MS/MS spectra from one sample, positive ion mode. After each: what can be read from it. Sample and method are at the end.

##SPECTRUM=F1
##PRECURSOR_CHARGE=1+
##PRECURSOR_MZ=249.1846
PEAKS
41.0390 = 4 (C3H5+)
43.0181 = 51 (C2H3O+)
57.0698 = 79 (C4H9+)
137.0588 = 16 (C8H9O2+)
193.1212 = 100 (C12H17O2+ (C4H8 lost))
194.1229 = 4
249.1830 = 60 (C16H25O2+ precursor)
Interpretation: [M+H]+ of C16H24O2, probably 3',5'-Bis(tert-butyl)-4'-hydroxyacetophenone, CC(=O)c1cc(C(C)(C)C)c(O)c(C(C)(C)C)c1. Estimated probability 0.81. Observed at 2566 s.
Structure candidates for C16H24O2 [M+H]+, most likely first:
- 3',5'-Bis(tert-butyl)-4'-hydroxyacetophenone, CC(=O)c1cc(C(C)(C)C)c(O)c(C(C)(C)C)c1 0.81
- 1-(2,3-ditert-butyl-4-hydroxyphenyl)ethanone, CC(=O)c1ccc(O)c(C(C)(C)C)c1C(C)(C)C 0.03
- other 0.16

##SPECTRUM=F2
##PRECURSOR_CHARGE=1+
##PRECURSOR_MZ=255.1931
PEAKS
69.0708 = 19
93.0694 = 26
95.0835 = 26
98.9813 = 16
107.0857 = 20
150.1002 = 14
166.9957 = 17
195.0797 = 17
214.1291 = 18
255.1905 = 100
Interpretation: Low-mass fragments fit 93.0694 C7H9+. Formula: undetermined. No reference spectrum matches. Observed at 2591 s.

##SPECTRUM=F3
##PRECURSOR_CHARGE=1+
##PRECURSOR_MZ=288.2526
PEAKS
43.0187 = 40 (C2H3O+)
43.0552 = 24
57.0697 = 27 (C4H9+)
69.0694 = 38 (C5H9+)
93.0707 = 26
95.0859 = 100 (C7H11+)
107.0856 = 31 (C8H11+)
109.1013 = 70 (C8H13+)
135.1167 = 79 (C10H15+)
153.1261 = 35 (C10H17O+)
Interpretation: Likely formula C16H30O3 ([M+NH4]+, ion C16H34NO3+). Estimated probability 0.87. Observed at 2476 s.
Structure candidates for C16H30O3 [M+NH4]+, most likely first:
- 7-(2-hydroxyethoxy)-2,4,7,9-tetramethyldec-5-yn-4-ol, CC(C)CC(C)(O)C#CC(C)(CC(C)C)OCCO 0.18
- other 0.82

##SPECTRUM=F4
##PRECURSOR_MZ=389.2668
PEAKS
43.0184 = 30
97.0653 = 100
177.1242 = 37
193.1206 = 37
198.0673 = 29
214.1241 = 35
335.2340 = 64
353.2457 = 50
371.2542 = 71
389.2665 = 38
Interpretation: Mass differences fit 2 H2O to 353.2457, 3 H2O to 335.2340. Low-mass fragments fit 97.0653 C6H9O+, 43.0184 C2H3O+. Formula: undetermined. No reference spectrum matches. Observed at 2555 s.

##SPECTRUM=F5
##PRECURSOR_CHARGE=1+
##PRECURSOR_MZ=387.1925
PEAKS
57.0701 = 11 (C4H9+)
71.0497 = 3
83.0495 = 5 (C5H7O+)
101.0592 = 5 (C5H9O2+)
175.0143 = 28
231.0790 = 6
275.0671 = 12 (C13H11N2O5+)
331.1292 = 100 (C17H19N2O5+ (C4H8 lost))
332.1293 = 7
387.1935 = 9 (C21H27N2O5+ precursor)
Interpretation: Ion formula probably C21H27N2O5+. Estimated probability 0.75. Observed at 2438 s.

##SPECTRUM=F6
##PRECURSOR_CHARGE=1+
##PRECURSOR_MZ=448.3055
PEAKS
145.1015 = 13 (C11H13+)
309.2556 = 100 (C23H33+)
319.2405 = 9 (C24H31+)
337.2510 = 23 (C24H33O+)
355.2619 = 64 (C24H35O2+ (C2H7NO3 lost))
356.2639 = 10
373.2726 = 17 (C24H37O3+ (C2H5NO2 lost))
412.2838 = 14 (C26H38NO3+ (2 H2O lost))
430.2928 = 26 (C26H40NO4+ (H2O lost))
448.3042 = 29 (C26H42NO5+ precursor)
Interpretation: Likely formula C26H41NO5 ([M+H]+, ion C26H42NO5+). Likely class: Steroids and steroid derivatives. Estimated probability 0.89. Observed at 2405 s.
Structure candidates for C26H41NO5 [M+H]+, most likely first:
- CC(CCC(=O)NCC(=O)O)C1CCC2C3CCC4CC(O)CCC4(C)C3CC(=O)C12C (in silico) 0.16
- other 0.84

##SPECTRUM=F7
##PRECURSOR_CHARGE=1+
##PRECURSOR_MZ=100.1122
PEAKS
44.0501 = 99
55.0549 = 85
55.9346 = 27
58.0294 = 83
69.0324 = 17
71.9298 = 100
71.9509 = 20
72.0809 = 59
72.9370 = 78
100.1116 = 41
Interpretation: Likely formula C6H13N ([M+H]+, ion C6H14N+). Observed at 2466 s.

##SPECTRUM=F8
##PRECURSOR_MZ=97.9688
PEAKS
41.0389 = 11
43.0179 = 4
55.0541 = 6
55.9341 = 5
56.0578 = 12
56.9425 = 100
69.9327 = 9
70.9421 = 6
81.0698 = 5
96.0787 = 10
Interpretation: Reads as inorganic or metal-containing ion. Estimated probability 0.80. Observed at 2559 s.

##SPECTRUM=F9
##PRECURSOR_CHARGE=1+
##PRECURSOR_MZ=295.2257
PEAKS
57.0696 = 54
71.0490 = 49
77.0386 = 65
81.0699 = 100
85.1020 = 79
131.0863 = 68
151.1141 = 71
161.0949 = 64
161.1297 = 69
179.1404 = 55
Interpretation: Ion formula probably C18H31O3+. Some main peaks are unassigned, so the spectrum may be mixed. Observed at 2584 s.

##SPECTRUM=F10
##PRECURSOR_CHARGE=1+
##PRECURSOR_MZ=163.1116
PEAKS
55.0540 = 27 (C4H7+)
79.0539 = 37 (C6H7+ (C5H8O lost))
91.0544 = 53 (C7H7+ (C4H8O lost))
105.0695 = 53 (C8H9+ (C3H6O lost))
119.0851 = 68 (C9H11+ (C2H4O lost))
120.0919 = 23
121.0645 = 29 (C8H9O+ (C3H6 lost))
123.0799 = 38 (C8H11O+ (C3H4 lost))
147.0791 = 100
163.1112 = 50 (C11H15O+ precursor)
Interpretation: The ion is C11H15O+. Estimated probability 1.00. Observed at 2544 s.

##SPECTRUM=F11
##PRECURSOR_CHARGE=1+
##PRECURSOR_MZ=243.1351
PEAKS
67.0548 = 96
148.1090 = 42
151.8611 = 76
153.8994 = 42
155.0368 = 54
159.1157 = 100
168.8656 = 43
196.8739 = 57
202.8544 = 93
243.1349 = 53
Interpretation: Low-mass fragments fit 159.1157 C12H15+, 67.0548 C5H7+. Formula: undetermined. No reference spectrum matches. Observed at 2425 s.

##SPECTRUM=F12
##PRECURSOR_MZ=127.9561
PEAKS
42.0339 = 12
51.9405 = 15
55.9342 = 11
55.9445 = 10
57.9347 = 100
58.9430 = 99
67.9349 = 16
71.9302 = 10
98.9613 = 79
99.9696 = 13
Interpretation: Reads as inorganic or metal-containing ion. Estimated probability 0.80. Observed at 2536 s.

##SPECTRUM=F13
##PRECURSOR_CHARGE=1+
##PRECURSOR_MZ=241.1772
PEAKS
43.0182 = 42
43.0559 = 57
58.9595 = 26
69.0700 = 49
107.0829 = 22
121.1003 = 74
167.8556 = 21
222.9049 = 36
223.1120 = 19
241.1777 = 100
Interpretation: Ion formula probably C12H26NaO3+. Observed at 2407 s.

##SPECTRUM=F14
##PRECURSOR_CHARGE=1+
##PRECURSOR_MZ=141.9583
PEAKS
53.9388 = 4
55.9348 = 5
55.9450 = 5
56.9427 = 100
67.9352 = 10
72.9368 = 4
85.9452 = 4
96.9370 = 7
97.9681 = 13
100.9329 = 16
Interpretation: Reads as inorganic or metal-containing ion. Estimated probability 0.80. Observed at 2485 s.

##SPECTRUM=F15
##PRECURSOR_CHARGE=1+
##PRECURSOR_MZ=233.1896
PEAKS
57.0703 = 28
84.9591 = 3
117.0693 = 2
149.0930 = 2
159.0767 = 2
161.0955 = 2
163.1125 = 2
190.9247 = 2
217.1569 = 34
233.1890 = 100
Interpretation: Ion formula probably C16H25O+. This spectrum alone may not be enough to confirm it. Observed at 2445 s.

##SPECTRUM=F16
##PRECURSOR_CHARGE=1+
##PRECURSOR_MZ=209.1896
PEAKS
41.0390 = 63 (C3H5+)
43.0181 = 89 (C2H3O+)
43.0544 = 67 (C3H7+)
57.0703 = 100 (C4H9+)
59.0496 = 51 (C3H7O+)
95.0861 = 50 (C7H11+)
109.0995 = 73
125.0951 = 49 (C8H13O+ (C6H12 lost))
139.0379 = 72
209.1893 = 35 (C14H25O+ precursor)
Interpretation: The ion is C14H25O+. Estimated probability 1.00. Observed at 2398 s.
Structure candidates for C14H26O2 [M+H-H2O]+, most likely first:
- 2,4,7,9-Tetramethyl-5-decyne-4,7-diol, CC(C)CC(C)(O)C#CC(C)(O)CC(C)C 0.22
- other 0.78

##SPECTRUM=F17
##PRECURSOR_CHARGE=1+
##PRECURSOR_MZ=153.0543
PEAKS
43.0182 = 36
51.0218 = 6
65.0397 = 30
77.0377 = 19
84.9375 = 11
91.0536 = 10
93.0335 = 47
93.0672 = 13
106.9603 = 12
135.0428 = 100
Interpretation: Mass differences fit H2O to 135.0428, C2H4O2 to 93.0335. Ranked ion formulas (unconfirmed): C8H9O3+ (score 0.91, explains 30%). Top candidate: [M+H]+ of C8H8O3. If C8H9O3+: fragments: 135.0428 C8H7O2+, 93.0335 C6H5O+, 91.0536 C7H7+, 77.0377 C6H5+, 43.0182 C2H3O+. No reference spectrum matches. Observed at 2387 s.

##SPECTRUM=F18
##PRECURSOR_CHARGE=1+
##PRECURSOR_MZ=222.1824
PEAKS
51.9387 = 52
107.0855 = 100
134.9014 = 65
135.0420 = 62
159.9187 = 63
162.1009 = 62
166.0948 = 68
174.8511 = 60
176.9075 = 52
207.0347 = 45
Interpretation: Ion formula probably C12H25NNaO+. Another ion of the same compound would help confirm this. Some main peaks are unassigned, so the spectrum may be mixed. Observed at 2448 s.

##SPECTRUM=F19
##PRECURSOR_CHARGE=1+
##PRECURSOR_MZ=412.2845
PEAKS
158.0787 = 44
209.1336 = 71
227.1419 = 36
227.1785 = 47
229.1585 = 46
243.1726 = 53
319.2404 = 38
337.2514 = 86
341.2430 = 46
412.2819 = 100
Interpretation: The ion is C26H38NO3+. May be an in-source fragment. Observed at 2435 s.

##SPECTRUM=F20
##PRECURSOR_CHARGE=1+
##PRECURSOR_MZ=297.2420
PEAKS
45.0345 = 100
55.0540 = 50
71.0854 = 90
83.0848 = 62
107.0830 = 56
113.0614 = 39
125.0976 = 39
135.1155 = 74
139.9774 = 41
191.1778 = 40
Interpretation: The ion is C18H33O3+. Observed at 2526 s.

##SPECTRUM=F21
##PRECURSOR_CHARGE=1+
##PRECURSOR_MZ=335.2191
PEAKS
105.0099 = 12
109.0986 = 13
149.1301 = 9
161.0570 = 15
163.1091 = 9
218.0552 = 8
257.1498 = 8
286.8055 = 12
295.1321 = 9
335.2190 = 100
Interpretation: Ion formula probably C18H32NaO4+. Observed at 2582 s.

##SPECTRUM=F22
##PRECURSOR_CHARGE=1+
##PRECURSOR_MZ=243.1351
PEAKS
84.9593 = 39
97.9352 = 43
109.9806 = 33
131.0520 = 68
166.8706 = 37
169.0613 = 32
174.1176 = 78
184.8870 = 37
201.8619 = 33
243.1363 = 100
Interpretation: Formula: undetermined. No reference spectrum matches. Observed at 2592 s.

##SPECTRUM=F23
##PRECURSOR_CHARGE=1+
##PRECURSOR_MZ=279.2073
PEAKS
43.0185 = 3
57.0696 = 10 (C4H9+)
71.0494 = 2
73.0393 = 12 (C2H5N2O+)
81.0695 = 3
95.0482 = 3
149.0233 = 3
163.1102 = 19
219.1727 = 100 (C15H23O+ (CH4N2O lost))
220.1783 = 2
Interpretation: Likely formula C16H26N2O2 ([M+H]+, ion C16H27N2O2+). Likely class: Benzene and substituted derivatives. Estimated probability 0.77. Observed at 2572 s.
Structure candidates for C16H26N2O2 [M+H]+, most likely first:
- CN(Cc1cc(C(C)(C)C)c(O)c(C(C)(C)C)c1)N=O (in silico) 0.14
- (3,5-ditert-butyl-4-hydroxyphenyl)methylurea, CC(C)(C)c1cc(CNC(N)=O)cc(C(C)(C)C)c1O 0.11
- other 0.75

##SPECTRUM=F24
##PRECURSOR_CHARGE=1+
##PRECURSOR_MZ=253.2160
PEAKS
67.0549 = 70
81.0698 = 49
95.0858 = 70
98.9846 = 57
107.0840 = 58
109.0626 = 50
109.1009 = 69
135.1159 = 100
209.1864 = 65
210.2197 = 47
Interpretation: The ion is C16H29O2+. Observed at 2572 s.

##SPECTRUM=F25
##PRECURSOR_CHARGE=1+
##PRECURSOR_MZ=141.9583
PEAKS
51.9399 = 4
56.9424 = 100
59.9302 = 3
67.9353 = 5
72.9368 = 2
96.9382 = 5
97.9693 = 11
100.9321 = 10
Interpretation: Reads as inorganic or metal-containing ion. Estimated probability 0.80. Observed at 2399 s.

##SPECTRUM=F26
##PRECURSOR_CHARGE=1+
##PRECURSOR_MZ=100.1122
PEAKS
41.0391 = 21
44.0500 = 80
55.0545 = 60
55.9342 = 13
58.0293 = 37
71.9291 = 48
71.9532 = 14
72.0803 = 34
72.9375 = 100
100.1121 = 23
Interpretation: Likely formula C6H13N ([M+H]+, ion C6H14N+). Observed at 2390 s.

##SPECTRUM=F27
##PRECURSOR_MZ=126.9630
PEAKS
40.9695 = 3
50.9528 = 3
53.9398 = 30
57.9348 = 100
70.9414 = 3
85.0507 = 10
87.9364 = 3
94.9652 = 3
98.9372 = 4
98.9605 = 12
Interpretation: Reads as inorganic or metal-containing ion. Estimated probability 0.80. Observed at 2485 s.

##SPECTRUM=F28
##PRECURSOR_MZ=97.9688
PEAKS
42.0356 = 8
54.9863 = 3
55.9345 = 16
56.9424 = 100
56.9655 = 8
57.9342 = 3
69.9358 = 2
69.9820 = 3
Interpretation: Reads as inorganic or metal-containing ion. Estimated probability 0.80. Observed at 2392 s.

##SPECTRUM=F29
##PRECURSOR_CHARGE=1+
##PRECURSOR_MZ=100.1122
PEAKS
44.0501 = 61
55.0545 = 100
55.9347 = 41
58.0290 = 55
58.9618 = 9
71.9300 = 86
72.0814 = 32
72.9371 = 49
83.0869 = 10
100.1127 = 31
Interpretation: Likely formula C6H13N ([M+H]+, ion C6H14N+). Observed at 2497 s.

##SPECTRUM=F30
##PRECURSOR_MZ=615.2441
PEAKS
241.0927 = 30
283.1099 = 18
297.1205 = 14 (C14H19NO6+•)
301.1173 = 100 (C16H17N2O4+)
329.1111 = 31 (C17H17N2O5+)
542.2120 = 12 (C30H30N4O6+•)
543.2149 = 16
597.2316 = 89 (C33H33N4O7+ (H2O lost))
598.2366 = 68
615.2441 = 94 (C33H35N4O8+ precursor)
Interpretation: Likely formula C33H34N4O8 ([M+H]+, ion C33H35N4O8+). Estimated probability 0.86. Observed at 2573 s.

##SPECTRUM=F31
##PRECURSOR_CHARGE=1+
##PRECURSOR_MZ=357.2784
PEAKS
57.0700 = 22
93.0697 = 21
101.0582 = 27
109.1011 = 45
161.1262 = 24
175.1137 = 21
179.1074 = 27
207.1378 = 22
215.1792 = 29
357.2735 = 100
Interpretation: Low-mass fragments fit 109.1011 C8H13+, 93.0697 C7H9+, 57.0700 C4H9+. Formula: undetermined. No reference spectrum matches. Observed at 2495 s.

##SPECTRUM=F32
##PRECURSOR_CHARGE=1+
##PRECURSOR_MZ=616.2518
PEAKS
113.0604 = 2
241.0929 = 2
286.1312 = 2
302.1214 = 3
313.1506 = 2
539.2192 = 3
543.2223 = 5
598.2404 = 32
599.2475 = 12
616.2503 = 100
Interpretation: Mass differences fit H2O to 598.2404. Low-mass fragments fit 113.0604 C6H9O2+. Formula: undetermined. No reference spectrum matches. Observed at 2568 s.

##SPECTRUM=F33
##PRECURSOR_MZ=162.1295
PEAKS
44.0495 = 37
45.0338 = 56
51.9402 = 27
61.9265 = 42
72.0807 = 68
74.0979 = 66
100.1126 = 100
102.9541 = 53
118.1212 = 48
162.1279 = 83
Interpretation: Low-mass fragments fit 72.0807 C4H10N+, 44.0495 C2H6N+. Formula: undetermined. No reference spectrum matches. Observed at 2557 s.

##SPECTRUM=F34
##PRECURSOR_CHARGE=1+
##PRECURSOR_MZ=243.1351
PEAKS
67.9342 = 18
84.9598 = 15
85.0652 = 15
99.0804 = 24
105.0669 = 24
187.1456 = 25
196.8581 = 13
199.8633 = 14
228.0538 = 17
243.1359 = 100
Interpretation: Ion formula probably C14H20NaO2+. Observed at 2373 s.

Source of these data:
Organism: Homo sapiens
Mass spectrometer: 6545 Q-TOF LC/MS
Data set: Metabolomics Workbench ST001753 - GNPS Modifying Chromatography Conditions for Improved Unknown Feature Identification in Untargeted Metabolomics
Tags: GNPS
